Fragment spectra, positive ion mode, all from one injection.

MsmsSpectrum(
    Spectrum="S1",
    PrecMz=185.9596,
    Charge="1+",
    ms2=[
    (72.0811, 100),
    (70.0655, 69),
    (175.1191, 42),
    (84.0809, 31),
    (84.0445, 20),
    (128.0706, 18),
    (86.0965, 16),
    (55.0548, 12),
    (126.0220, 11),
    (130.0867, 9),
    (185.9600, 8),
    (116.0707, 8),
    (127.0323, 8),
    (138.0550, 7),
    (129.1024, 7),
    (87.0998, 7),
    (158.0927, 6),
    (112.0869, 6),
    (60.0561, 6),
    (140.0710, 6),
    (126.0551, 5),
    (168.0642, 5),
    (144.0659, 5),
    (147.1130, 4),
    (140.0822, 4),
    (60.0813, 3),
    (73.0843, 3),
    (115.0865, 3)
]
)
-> No confident match or formula. Eluted at 0.3 min.

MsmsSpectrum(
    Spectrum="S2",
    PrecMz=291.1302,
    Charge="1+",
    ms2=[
    (159.0279, 100),
    (70.0655, 18, "C4H8N+"),
    (291.1291, 13, "C10H19N4O6+ precursor"),
    (116.0706, 12, "C5H10NO2+ loss of C5H9N3O4"),
    (84.0809, 8, "C5H10N+"),
    (110.0714, 7, "C5H8N3+ loss of C5H11NO6"),
    (88.0394, 6, "C3H6NO2+"),
    (129.1022, 6, "C6H13N2O+ loss of C4H6N2O5"),
    (176.0667, 5, "C5H10N3O4+ loss of C5H9NO2"),
    (175.1191, 5, "C6H15N4O2+ loss of C4H4O4"),
    (72.0810, 4, "C4H10N+"),
    (115.0866, 4, "C5H11N2O+ loss of C5H8N2O5"),
    (159.0764, 4, "C6H11N2O3+ loss of C4H8N2O3"),
    (118.0863, 4, "C5H12NO2+ loss of C5H7N3O4"),
    (156.0768, 4, "C6H10N3O2+ loss of C4H9NO4"),
    (133.0972, 3),
    (134.0447, 3),
    (86.0965, 3),
    (158.0923, 3),
    (160.0320, 3),
    (130.0865, 3),
    (84.0445, 3),
    (158.0562, 3),
    (228.0977, 2),
    (273.1180, 2)
]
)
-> [M+H]+ of C10H18N4O6, probably Argininosuccinic acid, N=C(NCCCC(N)C(=O)O)NC(CC(=O)O)C(=O)O. Class: Carboxylic acids and derivatives. Estimated probability 0.83. Eluted at 0.3 min.
Ranked candidates for C10H18N4O6 [M+H]+: 0.86 Argininosuccinic acid, N=C(NCCCC(N)C(=O)O)NC(CC(=O)O)C(=O)O; 0.14 other

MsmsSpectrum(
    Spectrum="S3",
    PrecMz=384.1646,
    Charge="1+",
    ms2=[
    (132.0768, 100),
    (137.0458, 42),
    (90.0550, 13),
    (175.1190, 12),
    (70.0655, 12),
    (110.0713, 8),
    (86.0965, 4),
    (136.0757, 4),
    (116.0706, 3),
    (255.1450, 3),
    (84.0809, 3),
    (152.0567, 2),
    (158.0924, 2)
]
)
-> Small ions: 137.0458 C5H5N4O+, 110.0713 C5H8N3+, 90.0550 C3H8NO2+, 70.0655 C4H8N+. Eluted at 0.4 min.

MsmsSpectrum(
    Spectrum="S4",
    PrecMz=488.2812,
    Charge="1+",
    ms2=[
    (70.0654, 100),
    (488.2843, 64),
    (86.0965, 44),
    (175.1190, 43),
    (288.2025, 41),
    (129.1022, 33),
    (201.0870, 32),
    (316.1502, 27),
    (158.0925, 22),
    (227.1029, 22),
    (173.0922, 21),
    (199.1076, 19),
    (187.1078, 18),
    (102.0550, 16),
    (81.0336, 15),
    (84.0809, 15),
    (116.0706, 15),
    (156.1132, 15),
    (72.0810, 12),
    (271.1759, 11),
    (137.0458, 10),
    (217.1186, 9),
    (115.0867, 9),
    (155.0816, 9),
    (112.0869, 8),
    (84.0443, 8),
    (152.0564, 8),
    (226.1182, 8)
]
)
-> Small ions: 173.0922 C7H13N2O3+, 158.0925 C6H12N3O2+, 156.1132 C7H14N3O+, 155.0816 C7H11N2O2+, 137.0458 C5H5N4O+, 129.1022 C6H13N2O+, 116.0706 C5H10NO2+, 115.0867 C5H11N2O+, 112.0869 C5H10N3+, 102.0550 C4H8NO2+, 86.0965 C5H12N+, 84.0809 C5H10N+, 84.0443 C4H6NO+, 81.0336 C5H5O+, 72.0810 C4H10N+, 70.0654 C4H8N+. Commonly read as 86.0965 (leucine or isoleucine immonium), 84.0809 (lysine or pipecolate immonium), 70.0654 (proline immonium), though other structures fit. Eluted at 0.4 min.

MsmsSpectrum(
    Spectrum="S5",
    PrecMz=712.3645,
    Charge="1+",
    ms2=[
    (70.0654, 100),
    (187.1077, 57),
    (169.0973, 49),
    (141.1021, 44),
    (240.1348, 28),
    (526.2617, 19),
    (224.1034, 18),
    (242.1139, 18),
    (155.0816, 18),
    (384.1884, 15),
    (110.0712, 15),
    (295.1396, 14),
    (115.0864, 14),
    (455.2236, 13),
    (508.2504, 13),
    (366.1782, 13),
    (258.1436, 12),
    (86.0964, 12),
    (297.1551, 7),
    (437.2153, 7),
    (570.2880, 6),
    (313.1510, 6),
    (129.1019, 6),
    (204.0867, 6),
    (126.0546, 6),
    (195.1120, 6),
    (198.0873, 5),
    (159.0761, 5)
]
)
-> Small ions: 169.0973 C8H13N2O2+, 159.0761 C6H11N2O3+, 155.0816 C7H11N2O2+, 141.1021 C7H13N2O+, 115.0864 C5H11N2O+, 110.0712 C5H8N3+, 86.0964 C5H12N+, 70.0654 C4H8N+. Commonly read as 70.0654 (proline immonium), though other structures fit. Eluted at 0.6 min.

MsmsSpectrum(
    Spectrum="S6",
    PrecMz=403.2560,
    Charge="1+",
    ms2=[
    (86.0965, 100, "C5H12N+"),
    (403.2567, 32, "C18H35N4O6+ precursor"),
    (129.1022, 29, "C6H13N2O+"),
    (147.1129, 28, "C6H15N2O2+"),
    (84.0809, 26, "C5H10N+"),
    (70.0655, 21, "C4H8N+"),
    (72.0811, 19, "C4H10N+"),
    (130.0863, 19, "C6H12NO2+"),
    (260.1971, 8, "C12H26N3O3+ loss of C6H9NO3"),
    (385.2459, 7, "C18H33N4O5+ loss of H2O"),
    (74.0603, 7, "C3H8NO+"),
    (211.1446, 6, "C11H19N2O2+ loss of C7H16N2O4"),
    (116.0707, 5, "C5H10NO2+"),
    (157.0968, 5, "C7H13N2O2+"),
    (84.0445, 5, "C4H6NO+"),
    (215.1398, 5, "C10H19N2O3+ loss of C8H16N2O3"),
    (102.0551, 4, "C4H8NO2+"),
    (201.0865, 4, "C8H13N2O4+"),
    (185.0930, 4, "C8H13N2O3+"),
    (120.0811, 4, "C8H10N+"),
    (173.0926, 4),
    (161.0928, 3),
    (239.1393, 3),
    (87.1001, 3),
    (203.1397, 3),
    (117.1024, 3),
    (183.1497, 3),
    (129.0661, 3)
]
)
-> Likely formula C18H34N4O6 ([M+H]+, ion C18H35N4O6+). Estimated probability 0.87. Eluted at 0.7 min.

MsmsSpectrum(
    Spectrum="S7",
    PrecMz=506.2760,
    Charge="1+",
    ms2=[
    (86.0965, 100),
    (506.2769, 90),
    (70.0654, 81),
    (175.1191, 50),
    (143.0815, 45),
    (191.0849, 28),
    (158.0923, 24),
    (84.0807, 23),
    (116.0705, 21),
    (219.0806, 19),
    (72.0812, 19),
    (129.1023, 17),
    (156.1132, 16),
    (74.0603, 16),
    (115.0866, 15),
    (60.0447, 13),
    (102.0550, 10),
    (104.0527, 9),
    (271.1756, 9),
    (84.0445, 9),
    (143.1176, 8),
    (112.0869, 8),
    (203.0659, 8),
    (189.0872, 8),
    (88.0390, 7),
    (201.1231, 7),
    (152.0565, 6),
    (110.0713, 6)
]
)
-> Small ions: 158.0923 C6H12N3O2+, 156.1132 C7H14N3O+, 143.0815 C6H11N2O2+, 129.1023 C6H13N2O+, 116.0705 C5H10NO2+, 115.0866 C5H11N2O+, 112.0869 C5H10N3+, 110.0713 C5H8N3+, 102.0550 C4H8NO2+, 88.0390 C3H6NO2+, 86.0965 C5H12N+, 84.0807 C5H10N+, 84.0445 C4H6NO+, 74.0603 C3H8NO+, 72.0812 C4H10N+, 70.0654 C4H8N+, 60.0447 C2H6NO+. Commonly read as 86.0965 (leucine or isoleucine immonium), 84.0807 (lysine or pipecolate immonium), 70.0654 (proline immonium), though other structures fit. Candidate ion formulas, none certain: C28H36N5O4+ (score 0.11, explains 97%). Eluted at 0.8 min.

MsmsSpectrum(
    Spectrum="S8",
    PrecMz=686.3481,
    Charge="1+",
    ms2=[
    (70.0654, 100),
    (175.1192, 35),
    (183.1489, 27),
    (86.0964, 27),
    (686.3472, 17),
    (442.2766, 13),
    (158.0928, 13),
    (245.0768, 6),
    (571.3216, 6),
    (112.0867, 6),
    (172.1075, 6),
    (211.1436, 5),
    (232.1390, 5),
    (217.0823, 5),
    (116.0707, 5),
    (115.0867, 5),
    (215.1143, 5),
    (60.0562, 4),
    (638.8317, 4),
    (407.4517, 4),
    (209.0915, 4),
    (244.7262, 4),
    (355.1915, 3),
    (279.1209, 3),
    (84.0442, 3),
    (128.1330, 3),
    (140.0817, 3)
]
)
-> Small ions: 172.1075 C7H14N3O2+, 112.0867 C5H10N3+, 86.0964 C5H12N+, 70.0654 C4H8N+. Commonly read as 86.0964 (leucine or isoleucine immonium), 70.0654 (proline immonium), though other structures fit. Eluted at 0.8 min.

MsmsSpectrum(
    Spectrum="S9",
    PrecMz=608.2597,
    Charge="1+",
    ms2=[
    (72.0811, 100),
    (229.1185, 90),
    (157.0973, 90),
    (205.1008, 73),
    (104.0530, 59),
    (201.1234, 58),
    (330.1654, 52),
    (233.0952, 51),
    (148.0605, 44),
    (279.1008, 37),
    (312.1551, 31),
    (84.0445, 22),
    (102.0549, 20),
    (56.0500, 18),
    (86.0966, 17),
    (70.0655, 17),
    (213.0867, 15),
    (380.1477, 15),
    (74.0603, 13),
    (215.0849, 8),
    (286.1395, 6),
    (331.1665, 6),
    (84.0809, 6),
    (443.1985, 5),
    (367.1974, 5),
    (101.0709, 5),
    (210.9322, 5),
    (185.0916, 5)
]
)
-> Small ions: 157.0973 C7H13N2O2+, 102.0549 C4H8NO2+, 101.0709 C4H9N2O+, 86.0966 C5H12N+, 84.0809 C5H10N+, 84.0445 C4H6NO+, 74.0603 C3H8NO+, 72.0811 C4H10N+, 70.0655 C4H8N+, 56.0500 C3H6N+. Commonly read as 86.0966 (leucine or isoleucine immonium), 84.0445 (glutamate or glutamine fragment), 70.0655 (proline immonium), though other structures fit. Candidate ion formulas, none certain: C32H38N3O9+ (score 0.11, explains 94%). Eluted at 0.9 min.

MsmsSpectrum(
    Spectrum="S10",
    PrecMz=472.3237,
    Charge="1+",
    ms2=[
    (70.0654, 100, "C4H8N+"),
    (86.0965, 91, "C5H12N+"),
    (178.0724, 84, "C7H8N5O+"),
    (472.3249, 61, "C21H42N7O5+ precursor"),
    (129.1023, 33, "C6H13N2O+"),
    (175.1187, 27, "C6H15N4O2+"),
    (72.0811, 16, "C4H10N+"),
    (185.0926, 16, "C8H13N2O3+"),
    (213.0869, 16, "C9H13N2O4+"),
    (84.0809, 16, "C5H10N+"),
    (157.1338, 15, "C8H17N2O+"),
    (101.0710, 15, "C4H9N2O+"),
    (183.1493, 13, "C10H19N2O+"),
    (156.1136, 11, "C7H14N3O+"),
    (84.0448, 11, "C4H6NO+"),
    (360.1403, 10),
    (185.1287, 9, "C9H17N2O2+"),
    (271.1751, 9),
    (116.0707, 9, "C5H10NO2+"),
    (158.0929, 8, "C6H12N3O2+"),
    (245.1134, 5, "C10H17N2O5+"),
    (229.1542, 5, "C11H21N2O3+"),
    (326.1727, 4, "C15H24N3O5+ loss of C6H18N4"),
    (115.0864, 4, "C5H11N2O+"),
    (102.0548, 4, "C4H8NO2+"),
    (120.0442, 4),
    (147.1128, 4),
    (88.0391, 4)
]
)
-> Likely formula C21H41N7O5 ([M+H]+, ion C21H42N7O5+). Class: Polypeptides. This scan alone may not settle the call. Estimated probability 0.88. Eluted at 1.1 min.

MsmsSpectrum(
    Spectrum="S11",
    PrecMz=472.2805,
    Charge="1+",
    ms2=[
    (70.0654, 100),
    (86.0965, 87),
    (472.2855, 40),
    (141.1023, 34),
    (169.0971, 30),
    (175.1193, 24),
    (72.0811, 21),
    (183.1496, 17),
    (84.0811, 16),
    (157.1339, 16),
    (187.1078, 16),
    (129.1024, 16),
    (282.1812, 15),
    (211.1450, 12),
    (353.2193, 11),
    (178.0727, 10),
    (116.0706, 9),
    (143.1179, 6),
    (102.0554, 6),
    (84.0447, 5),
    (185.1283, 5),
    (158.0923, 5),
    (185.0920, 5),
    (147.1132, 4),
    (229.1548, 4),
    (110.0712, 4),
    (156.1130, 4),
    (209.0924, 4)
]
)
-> Small ions: 169.0971 C8H13N2O2+, 158.0923 C6H12N3O2+, 157.1339 C8H17N2O+, 143.1179 C7H15N2O+, 141.1023 C7H13N2O+, 129.1024 C6H13N2O+, 116.0706 C5H10NO2+, 102.0554 C4H8NO2+, 86.0965 C5H12N+, 84.0811 C5H10N+, 84.0447 C4H6NO+, 72.0811 C4H10N+, 70.0654 C4H8N+. Commonly read as 86.0965 (leucine or isoleucine immonium), 84.0811 (lysine or pipecolate immonium), 70.0654 (proline immonium), though other structures fit. Candidate ion formulas, none certain: C26H38N3O5+ (score 0.43, explains 91%). Eluted at 1.4 min.

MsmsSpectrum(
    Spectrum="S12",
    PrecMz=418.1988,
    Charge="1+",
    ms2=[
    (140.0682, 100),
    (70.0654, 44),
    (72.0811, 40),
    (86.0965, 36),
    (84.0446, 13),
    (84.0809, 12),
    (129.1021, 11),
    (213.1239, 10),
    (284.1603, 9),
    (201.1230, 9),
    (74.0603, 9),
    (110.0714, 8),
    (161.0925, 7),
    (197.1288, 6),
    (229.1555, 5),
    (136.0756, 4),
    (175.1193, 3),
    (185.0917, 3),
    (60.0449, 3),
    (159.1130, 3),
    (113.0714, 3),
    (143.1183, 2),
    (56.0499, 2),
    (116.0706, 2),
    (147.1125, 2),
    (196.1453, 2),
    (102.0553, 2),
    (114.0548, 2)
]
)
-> Small ions: 161.0925 C6H13N2O3+, 129.1021 C6H13N2O+, 110.0714 C5H8N3+, 86.0965 C5H12N+, 84.0809 C5H10N+, 84.0446 C4H6NO+, 74.0603 C3H8NO+, 72.0811 C4H10N+, 70.0654 C4H8N+. Commonly read as 86.0965 (leucine or isoleucine immonium), 70.0654 (proline immonium), though other structures fit. Eluted at 1.4 min.

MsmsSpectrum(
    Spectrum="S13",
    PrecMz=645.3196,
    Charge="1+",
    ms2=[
    (86.0965, 100, "C5H12N+"),
    (187.0714, 29, "C7H11N2O4+"),
    (186.0875, 26, "C7H12N3O3+"),
    (300.1548, 25, "C13H22N3O5+"),
    (70.0654, 18, "C4H8N+"),
    (159.0762, 15, "C6H11N2O3+"),
    (158.0927, 10, "C6H12N3O2+"),
    (257.1236, 8),
    (185.1286, 8, "C9H17N2O2+"),
    (157.1338, 8, "C8H17N2O+"),
    (141.0664, 7, "C6H9N2O2+"),
    (275.1350, 4, "C10H19N4O5+"),
    (371.1941, 4),
    (161.0921, 4),
    (213.0882, 4),
    (258.1093, 4),
    (355.1251, 4),
    (169.0602, 3),
    (556.2734, 3),
    (72.0812, 3),
    (432.0152, 3),
    (344.0719, 3),
    (284.1604, 3),
    (120.0806, 3),
    (255.1322, 3),
    (311.1357, 3),
    (212.1038, 3),
    (468.2091, 2)
]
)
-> Ion formula probably C26H45N8O11+. Estimated probability 0.62. Eluted at 1.8 min.

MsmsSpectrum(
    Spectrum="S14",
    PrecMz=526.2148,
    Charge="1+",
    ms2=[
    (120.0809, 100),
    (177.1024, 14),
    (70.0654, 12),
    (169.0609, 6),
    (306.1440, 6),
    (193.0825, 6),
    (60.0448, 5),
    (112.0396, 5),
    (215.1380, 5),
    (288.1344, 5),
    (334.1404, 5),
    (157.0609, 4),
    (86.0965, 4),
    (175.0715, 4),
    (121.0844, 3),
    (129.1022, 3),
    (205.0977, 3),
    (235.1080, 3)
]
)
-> Small ions: 169.0609 C7H9N2O3+, 120.0809 C8H10N+, 112.0396 C5H6NO2+, 70.0654 C4H8N+, 60.0448 C2H6NO+. Commonly read as 120.0809 (phenylalanine immonium), though other structures fit. Eluted at 1.9 min.

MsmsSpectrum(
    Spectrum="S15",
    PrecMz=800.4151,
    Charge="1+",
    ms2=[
    (101.0710, 100, "C4H9N2O+"),
    (70.0654, 71, "C4H8N+"),
    (226.1187, 52, "C10H16N3O3+"),
    (84.0445, 32, "C4H6NO+"),
    (141.1022, 19, "C7H13N2O+"),
    (217.1185, 18, "C9H17N2O4+"),
    (297.1551, 15),
    (396.2250, 15),
    (115.0865, 14, "C5H11N2O+"),
    (325.1868, 13),
    (169.0971, 13, "C8H13N2O2+"),
    (183.1131, 9, "C9H15N2O2+"),
    (368.2297, 8),
    (279.1442, 8),
    (200.1387, 7, "C9H18N3O2+"),
    (198.1241, 7, "C9H16N3O2+"),
    (566.2932, 7),
    (72.0810, 5, "C4H10N+"),
    (228.1338, 4, "C10H18N3O3+"),
    (297.1921, 4),
    (199.1078, 4),
    (182.1286, 4),
    (129.0657, 3),
    (318.1653, 3),
    (584.3055, 3),
    (151.0864, 3),
    (483.2529, 3),
    (394.2076, 3)
]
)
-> Ion formula probably C34H58N9O13+. Estimated probability 0.59. Eluted at 2.1 min.

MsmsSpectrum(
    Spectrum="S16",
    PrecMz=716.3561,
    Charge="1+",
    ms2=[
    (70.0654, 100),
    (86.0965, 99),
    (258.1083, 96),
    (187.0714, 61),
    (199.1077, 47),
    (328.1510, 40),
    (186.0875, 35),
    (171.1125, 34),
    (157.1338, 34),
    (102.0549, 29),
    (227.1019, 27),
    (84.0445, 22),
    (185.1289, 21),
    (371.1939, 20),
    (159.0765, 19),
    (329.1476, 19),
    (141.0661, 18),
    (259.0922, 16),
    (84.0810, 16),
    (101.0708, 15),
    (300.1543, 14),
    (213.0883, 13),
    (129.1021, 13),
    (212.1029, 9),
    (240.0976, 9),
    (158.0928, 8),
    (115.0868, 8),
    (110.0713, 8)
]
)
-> Small ions: 159.0765 C6H11N2O3+, 157.1338 C8H17N2O+, 141.0661 C6H9N2O2+, 129.1021 C6H13N2O+, 115.0868 C5H11N2O+, 110.0713 C5H8N3+, 102.0549 C4H8NO2+, 101.0708 C4H9N2O+, 86.0965 C5H12N+, 84.0810 C5H10N+, 84.0445 C4H6NO+, 70.0654 C4H8N+. Commonly read as 86.0965 (leucine or isoleucine immonium), 84.0810 (lysine or pipecolate immonium), 84.0445 (glutamate or glutamine fragment), though other structures fit. Eluted at 2.1 min.

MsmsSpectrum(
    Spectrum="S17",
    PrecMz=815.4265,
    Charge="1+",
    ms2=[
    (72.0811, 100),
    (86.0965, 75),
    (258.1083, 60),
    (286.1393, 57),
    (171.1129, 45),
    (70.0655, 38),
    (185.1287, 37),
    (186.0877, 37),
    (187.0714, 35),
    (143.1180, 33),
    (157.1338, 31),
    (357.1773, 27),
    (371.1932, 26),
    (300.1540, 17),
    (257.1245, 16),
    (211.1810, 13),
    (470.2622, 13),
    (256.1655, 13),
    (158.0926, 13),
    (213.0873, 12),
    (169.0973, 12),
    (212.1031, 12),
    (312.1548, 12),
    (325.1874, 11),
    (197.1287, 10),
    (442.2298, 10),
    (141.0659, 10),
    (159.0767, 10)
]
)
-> Small ions: 171.1129 C8H15N2O2+, 169.0973 C8H13N2O2+, 159.0767 C6H11N2O3+, 158.0926 C6H12N3O2+, 157.1338 C8H17N2O+, 143.1180 C7H15N2O+, 141.0659 C6H9N2O2+, 86.0965 C5H12N+, 72.0811 C4H10N+, 70.0655 C4H8N+. Commonly read as 86.0965 (leucine or isoleucine immonium), 70.0655 (proline immonium), though other structures fit. Eluted at 2.5 min.

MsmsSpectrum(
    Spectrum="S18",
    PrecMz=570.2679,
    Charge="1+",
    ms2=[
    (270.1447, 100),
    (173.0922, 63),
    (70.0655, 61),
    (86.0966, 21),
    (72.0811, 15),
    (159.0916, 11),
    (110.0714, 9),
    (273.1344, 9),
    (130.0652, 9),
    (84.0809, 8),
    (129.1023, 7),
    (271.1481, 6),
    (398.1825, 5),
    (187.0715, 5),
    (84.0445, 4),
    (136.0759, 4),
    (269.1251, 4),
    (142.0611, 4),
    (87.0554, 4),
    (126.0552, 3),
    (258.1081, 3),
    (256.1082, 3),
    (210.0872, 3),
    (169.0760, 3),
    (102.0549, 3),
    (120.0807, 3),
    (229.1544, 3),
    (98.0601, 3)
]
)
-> Small ions: 173.0922 C7H13N2O3+, 159.0916 C10H11N2+, 130.0652 C9H8N+, 129.1023 C6H13N2O+, 110.0714 C5H8N3+, 86.0966 C5H12N+, 84.0809 C5H10N+, 72.0811 C4H10N+, 70.0655 C4H8N+. Commonly read as 86.0966 (leucine or isoleucine immonium), 70.0655 (proline immonium), though other structures fit. Eluted at 2.7 min.

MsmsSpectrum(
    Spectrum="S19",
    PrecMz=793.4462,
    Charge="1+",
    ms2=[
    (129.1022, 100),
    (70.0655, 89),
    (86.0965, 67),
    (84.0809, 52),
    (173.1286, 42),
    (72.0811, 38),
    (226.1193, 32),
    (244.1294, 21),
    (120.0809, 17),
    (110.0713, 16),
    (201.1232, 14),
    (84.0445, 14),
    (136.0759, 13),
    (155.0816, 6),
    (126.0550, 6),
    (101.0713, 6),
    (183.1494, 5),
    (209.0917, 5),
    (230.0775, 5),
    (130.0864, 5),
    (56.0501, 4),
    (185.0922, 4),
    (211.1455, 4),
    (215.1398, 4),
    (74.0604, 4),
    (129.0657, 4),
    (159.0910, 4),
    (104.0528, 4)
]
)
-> Small ions: 173.1286 C8H17N2O2+, 155.0816 C7H11N2O2+, 136.0759 C8H10NO+, 129.1022 C6H13N2O+, 126.0550 C6H8NO2+, 120.0809 C8H10N+, 110.0713 C5H8N3+, 101.0713 C4H9N2O+, 86.0965 C5H12N+, 84.0809 C5H10N+, 84.0445 C4H6NO+, 72.0811 C4H10N+, 70.0655 C4H8N+. Commonly read as 120.0809 (phenylalanine immonium), 110.0713 (histidine immonium), 86.0965 (leucine or isoleucine immonium), though other structures fit. Eluted at 3.0 min.
